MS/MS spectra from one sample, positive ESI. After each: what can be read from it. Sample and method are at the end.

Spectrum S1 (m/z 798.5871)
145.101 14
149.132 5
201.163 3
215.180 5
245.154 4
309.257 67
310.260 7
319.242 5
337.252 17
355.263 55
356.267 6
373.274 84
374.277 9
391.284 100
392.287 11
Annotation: [2M+NH4]+ of C24H38O4; probably 12-Ketolithocholic acid, CC(CCC(=O)O)C1CCC2C3CCC4CC(O)CCC4(C)C3CC(=O)C12C or a near isomer. Class: Steroids and steroid derivatives. Another ion of the same compound would help confirm this. Eluted at 5.4 min.
Peak assignments: 145.101 C11H13+; 149.132 C11H17+; 215.180 C16H23+; 309.257 C23H33+; 319.242 C24H31+; 337.252 C24H33O+; 355.263 C24H35O2+; 373.274 C24H37O3+; 391.284 C24H39O4+

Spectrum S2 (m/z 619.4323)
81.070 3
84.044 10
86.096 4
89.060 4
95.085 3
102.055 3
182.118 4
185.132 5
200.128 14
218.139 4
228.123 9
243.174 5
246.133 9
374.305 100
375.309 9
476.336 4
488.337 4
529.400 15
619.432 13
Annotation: Candidate ion formulas, none certain: C35H59N2O7+, score 0.20. Fragments with one fitting formula: 84.044 C4H6NO+. Eluted at 5.4 min.

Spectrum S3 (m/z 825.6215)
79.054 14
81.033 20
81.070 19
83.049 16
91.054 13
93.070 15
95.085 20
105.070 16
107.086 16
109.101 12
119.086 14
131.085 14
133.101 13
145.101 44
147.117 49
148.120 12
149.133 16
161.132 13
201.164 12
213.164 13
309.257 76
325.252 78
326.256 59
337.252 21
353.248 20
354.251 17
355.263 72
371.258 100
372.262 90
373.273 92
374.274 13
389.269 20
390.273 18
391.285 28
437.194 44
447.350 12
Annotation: Fragments with one fitting formula: 161.132 C12H17+, 149.133 C11H17+, 147.117 C11H15+, 145.101 C11H13+, 133.101 C10H13+, 131.085 C10H11+, 119.086 C9H11+, 109.101 C8H13+, 107.086 C8H11+, 105.070 C8H9+, 95.085 C7H11+, 93.070 C7H9+, 91.054 C7H7+, 83.049 C5H7O+, 81.070 C6H9+, 81.033 C5H5O+, 79.054 C6H7+. Eluted at 5.4 min.

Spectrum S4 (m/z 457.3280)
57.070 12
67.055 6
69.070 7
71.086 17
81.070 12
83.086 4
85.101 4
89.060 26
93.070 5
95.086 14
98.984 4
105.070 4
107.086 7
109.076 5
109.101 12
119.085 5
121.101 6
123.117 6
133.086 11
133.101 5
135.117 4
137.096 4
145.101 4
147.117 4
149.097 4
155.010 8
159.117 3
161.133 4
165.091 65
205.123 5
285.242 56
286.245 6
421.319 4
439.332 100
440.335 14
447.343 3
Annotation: Best ion formula, uncertain: C29H45O4+. This scan alone may not settle the call. Eluted at 5.5 min.
Peak assignments: 57.070 C4H9+; 67.055 C5H7+; 69.070 C5H9+; 71.086 C5H11+; 81.070 C6H9+; 85.101 C6H13+; 93.070 C7H9+; 95.086 C7H11+; 107.086 C8H11+; 109.101 C8H13+; 119.085 C9H11+; 121.101 C9H13+; 123.117 C9H15+; 133.101 C10H13+; 147.117 C11H15+; 165.091 C10H13O2+; 205.123 C13H17O2+; 285.242 C17H33O3+

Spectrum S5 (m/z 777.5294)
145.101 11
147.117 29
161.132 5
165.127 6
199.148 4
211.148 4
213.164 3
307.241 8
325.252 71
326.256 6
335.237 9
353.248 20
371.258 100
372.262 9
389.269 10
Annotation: Best ion formula, uncertain: C48H73O8+. Eluted at 5.5 min.
Peak assignments: 145.101 C11H13+; 147.117 C11H15+; 161.132 C12H17+; 165.127 C11H17O+; 307.241 C23H31+; 325.252 C23H33O+; 335.237 C24H31O+; 353.248 C24H33O2+; 371.258 C24H35O3+; 389.269 C24H37O4+

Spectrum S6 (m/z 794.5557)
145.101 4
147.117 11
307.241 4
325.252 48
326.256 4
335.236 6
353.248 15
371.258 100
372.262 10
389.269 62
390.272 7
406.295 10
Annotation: C48H76NO8+; most likely C24H36O4 as [2M+NH4]+. No structure assigned. Class: Steroids and steroid derivatives. Another ion of the same compound would help confirm this. Eluted at 5.5 min.
Peak assignments: 147.117 C11H15+; 307.241 C23H31+; 325.252 C23H33O+; 335.236 C24H31O+; 353.248 C24H33O2+; 371.258 C24H35O3+; 389.269 C24H37O4+; 406.295 C24H40NO4+

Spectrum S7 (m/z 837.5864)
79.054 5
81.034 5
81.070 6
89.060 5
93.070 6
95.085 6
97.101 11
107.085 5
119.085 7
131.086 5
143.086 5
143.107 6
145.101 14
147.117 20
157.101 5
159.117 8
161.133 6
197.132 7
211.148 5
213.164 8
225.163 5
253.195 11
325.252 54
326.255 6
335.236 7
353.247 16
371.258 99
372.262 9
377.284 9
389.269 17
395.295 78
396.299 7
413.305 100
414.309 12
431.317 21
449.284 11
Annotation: C51H81O9+; most likely C51H80O9 as [M+H]+. No structure assigned. Eluted at 5.5 min.
Peak assignments: 79.054 C6H7+; 81.034 C5H5O+; 81.070 C6H9+; 93.070 C7H9+; 95.085 C7H11+; 97.101 C7H13+; 107.085 C8H11+; 119.085 C9H11+; 131.086 C10H11+; 143.086 C11H11+; 143.107 C8H15O2+; 145.101 C11H13+; 147.117 C11H15+; 157.101 C12H13+; 159.117 C12H15+; 161.133 C12H17+; 197.132 C15H17+; 211.148 C16H19+; 213.164 C16H21+; 225.163 C17H21+; 253.195 C19H25+; 325.252 C23H33O+; 335.236 C24H31O+; 353.247 C24H33O2+; 371.258 C24H35O3+; 377.284 C27H37O+; 389.269 C24H37O4+; 395.295 C27H39O2+; 413.305 C27H41O3+; 431.317 C27H43O4+; 449.284 C33H37O+

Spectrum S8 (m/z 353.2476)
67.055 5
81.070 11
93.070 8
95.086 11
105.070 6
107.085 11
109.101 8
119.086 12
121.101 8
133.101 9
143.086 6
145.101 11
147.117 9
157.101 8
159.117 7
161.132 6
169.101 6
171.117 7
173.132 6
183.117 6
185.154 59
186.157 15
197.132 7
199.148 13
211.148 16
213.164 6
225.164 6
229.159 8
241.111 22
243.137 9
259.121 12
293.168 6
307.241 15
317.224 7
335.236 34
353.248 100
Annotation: C24H33O2+; most likely C24H36O4 as [M+H-2H2O]+. No structure assigned. Class: Steroids and steroid derivatives. Eluted at 5.5 min.
Possible structures (probability): 3,12-Diketocholanic acid, CC(CCC(=O)O)C1CCC2C3CCC4CC(=O)CCC4(C)C3CC(=O)C12C as [M+H-2H2O]+ 46%; 3-Oxo-5beta-chola-8(14),11-dien-24-oic Acid, CC(CCC(=O)O)C1CCC2=C3CCC4CC(=O)CCC4(C)C3C=CC21C as [M+H-H2O]+ 6%; 7,12-Dioxo-5beta-cholan-24-oic acid, CC(CCC(=O)O)C1CCC2C3C(=O)CC4CCCCC4(C)C3CC(=O)C12C as [M+H-2H2O]+ 3%; other 45%
Peak assignments: 67.055 C5H7+; 81.070 C6H9+; 93.070 C7H9+; 95.086 C7H11+; 105.070 C8H9+; 107.085 C8H11+; 109.101 C8H13+; 119.086 C9H11+; 121.101 C9H13+; 133.101 C10H13+; 143.086 C11H11+; 145.101 C11H13+; 147.117 C11H15+; 157.101 C12H13+; 159.117 C12H15+; 161.132 C12H17+; 169.101 C13H13+; 171.117 C13H15+; 173.132 C13H17+; 183.117 C14H15+; 185.154 C11H21O2+; 197.132 C15H17+; 199.148 C15H19+; 211.148 C16H19+; 213.164 C16H21+; 225.164 C17H21+; 229.159 C16H21O+; 243.137 C16H19O2+; 307.241 C23H31+; 335.236 C24H31O+; 353.248 precursor

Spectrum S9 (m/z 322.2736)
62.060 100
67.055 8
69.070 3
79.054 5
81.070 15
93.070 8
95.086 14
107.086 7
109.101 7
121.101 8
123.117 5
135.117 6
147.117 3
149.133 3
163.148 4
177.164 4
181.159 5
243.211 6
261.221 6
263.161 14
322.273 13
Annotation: A weak lead: NAE 18:3, C20H35NO2, [M+H]+. Eluted at 5.5 min.
Peak assignments: 62.060 C2H8NO+; 67.055 C5H7+; 79.054 C6H7+; 81.070 C6H9+; 93.070 C7H9+; 95.086 C7H11+; 107.086 C8H11+; 109.101 C8H13+; 121.101 C9H13+; 123.117 C9H15+; 135.117 C10H15+; 163.148 C12H19+; 177.164 C13H21+; 181.159 C12H21O+; 243.211 C18H27+; 261.221 C18H29O+; 322.273 precursor

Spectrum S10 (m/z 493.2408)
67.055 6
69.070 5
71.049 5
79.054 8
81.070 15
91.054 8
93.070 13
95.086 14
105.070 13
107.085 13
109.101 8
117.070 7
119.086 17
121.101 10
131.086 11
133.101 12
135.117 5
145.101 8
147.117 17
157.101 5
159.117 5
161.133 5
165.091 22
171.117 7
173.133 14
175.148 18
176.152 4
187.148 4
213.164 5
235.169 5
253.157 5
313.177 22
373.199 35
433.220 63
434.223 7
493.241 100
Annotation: C24H38NaO9+; most likely C24H38O9 as [M+Na]+. No structure assigned. Eluted at 5.5 min.
Peak assignments: 67.055 C5H7+; 69.070 C5H9+; 71.049 C4H7O+; 79.054 C6H7+; 81.070 C6H9+; 91.054 C7H7+; 93.070 C7H9+; 95.086 C7H11+; 105.070 C8H9+; 107.085 C8H11+; 109.101 C8H13+; 117.070 C9H9+; 119.086 C9H11+; 121.101 C9H13+; 131.086 C10H11+; 133.101 C10H13+; 135.117 C10H15+; 145.101 C11H13+; 147.117 C11H15+; 157.101 C12H13+; 159.117 C12H15+; 161.133 C12H17+; 165.091 C10H13O2+; 171.117 C13H15+; 173.133 C13H17+; 175.148 C13H19+; 187.148 C14H19+; 213.164 C16H21+; 235.169 C15H23O2+; 313.177 C18H26NaO3+; 373.199 C20H30NaO5+; 433.220 C22H34NaO7+; 493.241 precursor

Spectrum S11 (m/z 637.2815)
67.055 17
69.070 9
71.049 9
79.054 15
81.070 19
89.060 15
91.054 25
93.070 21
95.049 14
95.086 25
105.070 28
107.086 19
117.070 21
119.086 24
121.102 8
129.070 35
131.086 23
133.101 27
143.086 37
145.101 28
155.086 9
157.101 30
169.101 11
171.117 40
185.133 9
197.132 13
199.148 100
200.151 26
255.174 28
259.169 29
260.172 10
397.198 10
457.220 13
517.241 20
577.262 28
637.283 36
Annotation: Best ion formula, uncertain: C30H46NaO13+. Eluted at 5.6 min.
Peak assignments: 67.055 C5H7+; 69.070 C5H9+; 71.049 C4H7O+; 79.054 C6H7+; 81.070 C6H9+; 89.060 C4H9O2+; 91.054 C7H7+; 93.070 C7H9+; 95.049 C6H7O+; 95.086 C7H11+; 105.070 C8H9+; 107.086 C8H11+; 117.070 C9H9+; 119.086 C9H11+; 121.102 C9H13+; 129.070 C10H9+; 131.086 C10H11+; 133.101 C10H13+; 143.086 C11H11+; 145.101 C11H13+; 155.086 C12H11+; 157.101 C12H13+; 169.101 C13H13+; 171.117 C13H15+; 185.133 C14H17+; 197.132 C15H17+; 199.148 C15H19+; 255.174 C18H23O+; 259.169 C17H23O2+; 397.198 C22H30NaO5+; 457.220 C24H34NaO7+; 577.262 C28H42NaO11+; 637.283 precursor

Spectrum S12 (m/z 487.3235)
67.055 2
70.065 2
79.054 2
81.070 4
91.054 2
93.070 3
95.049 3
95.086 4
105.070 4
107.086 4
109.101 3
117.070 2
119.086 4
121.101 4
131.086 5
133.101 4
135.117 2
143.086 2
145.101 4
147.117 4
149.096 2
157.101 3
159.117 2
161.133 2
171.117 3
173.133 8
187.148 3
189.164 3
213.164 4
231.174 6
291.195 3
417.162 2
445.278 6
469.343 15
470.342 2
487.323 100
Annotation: Precursor loses C3H6 to 445.278. Fragments with one fitting formula: 173.133 C13H17+, 171.117 C13H15+, 161.133 C12H17+, 159.117 C12H15+, 157.101 C12H13+, 149.096 C10H13O+, 147.117 C11H15+, 145.101 C11H13+, 143.086 C11H11+, 135.117 C10H15+, 133.101 C10H13+, 131.086 C10H11+, 121.101 C9H13+, 119.086 C9H11+, 117.070 C9H9+, 109.101 C8H13+, 107.086 C8H11+, 105.070 C8H9+, 95.086 C7H11+, 95.049 C6H7O+, 93.070 C7H9+, 91.054 C7H7+, 81.070 C6H9+, 79.054 C6H7+, 70.065 C4H8N+, 67.055 C5H7+. Eluted at 5.6 min.

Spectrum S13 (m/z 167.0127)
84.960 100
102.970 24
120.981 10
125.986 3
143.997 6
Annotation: Reads as inorganic or metal-containing ion. Eluted at 5.6 min.

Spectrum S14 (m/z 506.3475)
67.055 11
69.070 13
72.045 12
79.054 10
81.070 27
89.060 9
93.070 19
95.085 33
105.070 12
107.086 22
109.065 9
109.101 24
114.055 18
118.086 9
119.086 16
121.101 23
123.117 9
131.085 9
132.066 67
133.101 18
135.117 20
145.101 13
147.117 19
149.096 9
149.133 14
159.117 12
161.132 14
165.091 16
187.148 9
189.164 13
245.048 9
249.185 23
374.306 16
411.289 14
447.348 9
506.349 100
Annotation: Best ion formula, uncertain: C29H48NO6+. This scan alone may not settle the call. Eluted at 5.6 min.
Peak assignments: 67.055 C5H7+; 69.070 C5H9+; 72.045 C3H6NO+; 79.054 C6H7+; 81.070 C6H9+; 93.070 C7H9+; 95.085 C7H11+; 105.070 C8H9+; 107.086 C8H11+; 109.065 C7H9O+; 109.101 C8H13+; 114.055 C5H8NO2+; 118.086 C5H12NO2+; 119.086 C9H11+; 121.101 C9H13+; 123.117 C9H15+; 131.085 C10H11+; 132.066 C5H10NO3+; 133.101 C10H13+; 135.117 C10H15+; 145.101 C11H13+; 147.117 C11H15+; 149.096 C10H13O+; 149.133 C11H17+; 159.117 C12H15+; 161.132 C12H17+; 165.091 C10H13O2+; 187.148 C14H19+; 189.164 C14H21+; 249.185 C16H25O2+; 374.306 C24H40NO2+; 411.289 C27H39O3+; 447.348 C28H47O4+; 506.349 precursor

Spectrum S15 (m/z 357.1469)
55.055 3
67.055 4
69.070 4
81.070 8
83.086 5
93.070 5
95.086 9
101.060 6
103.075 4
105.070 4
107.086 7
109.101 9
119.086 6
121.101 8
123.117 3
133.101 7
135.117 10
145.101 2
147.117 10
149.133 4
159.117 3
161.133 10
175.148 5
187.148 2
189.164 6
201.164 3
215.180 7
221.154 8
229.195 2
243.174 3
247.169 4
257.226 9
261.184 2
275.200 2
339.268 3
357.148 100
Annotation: Candidate ion formulas, none certain: C16H25N2O5S+, score 0.12. Fragments with one fitting formula: 161.133 C12H17+, 159.117 C12H15+, 149.133 C11H17+, 147.117 C11H15+, 145.101 C11H13+, 135.117 C10H15+, 133.101 C10H13+, 123.117 C9H15+, 121.101 C9H13+, 119.086 C9H11+, 109.101 C8H13+, 107.086 C8H11+, 105.070 C8H9+, 103.075 C5H11O2+, 101.060 C5H9O2+, 95.086 C7H11+, 93.070 C7H9+, 83.086 C6H11+, 81.070 C6H9+, 69.070 C5H9+, 67.055 C5H7+, 55.055 C4H7+. Eluted at 5.6 min.

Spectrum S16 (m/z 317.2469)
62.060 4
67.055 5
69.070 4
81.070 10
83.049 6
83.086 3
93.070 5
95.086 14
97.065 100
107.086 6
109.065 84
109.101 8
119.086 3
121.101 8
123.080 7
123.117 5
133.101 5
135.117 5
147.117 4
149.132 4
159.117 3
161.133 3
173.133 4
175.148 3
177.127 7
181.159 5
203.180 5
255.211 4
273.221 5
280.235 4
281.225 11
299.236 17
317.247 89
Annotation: Tentatively 20-hydroxypregn-4-en-3-one, CC(O)C1CCC2C3CCC4=CC(=O)CCC4(C)C3CCC12C (C21H32O2, [M+H]+). Class: Steroids and steroid derivatives. Eluted at 5.6 min.
Possible structures for C21H32O2 [M+H]+ (probability): 20-hydroxypregn-4-en-3-one, CC(O)C1CCC2C3CCC4=CC(=O)CCC4(C)C3CCC12C 56%; Calusterone, CC1CC2=CC(=O)CCC2(C)C2CCC3(C)C(CCC3(C)O)C12 7%; CC1CC2=CC(=O)CCC2(C)C2CCC3(C)C(O)CCC3C12C 4%; other 33%
Peak assignments: 67.055 C5H7+; 81.070 C6H9+; 83.049 C5H7O+; 93.070 C7H9+; 95.086 C7H11+; 97.065 C6H9O+; 107.086 C8H11+; 109.065 C7H9O+; 109.101 C8H13+; 121.101 C9H13+; 123.080 C8H11O+; 123.117 C9H15+; 133.101 C10H13+; 135.117 C10H15+; 147.117 C11H15+; 173.133 C13H17+; 177.127 C12H17O+; 181.159 C12H21O+; 203.180 C15H23+; 273.221 C19H29O+; 281.225 C21H29+; 299.236 C21H31O+; 317.247 precursor

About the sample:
Sample origin: Homo sapiens
MS platform: Q Exactive
Study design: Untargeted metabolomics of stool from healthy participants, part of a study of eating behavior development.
Clinical group: healthy
Method: C18 RP-UHPLC, Q Exactive, positive mode
Extract: ethanol-water (9:1)
Material: stool
Project: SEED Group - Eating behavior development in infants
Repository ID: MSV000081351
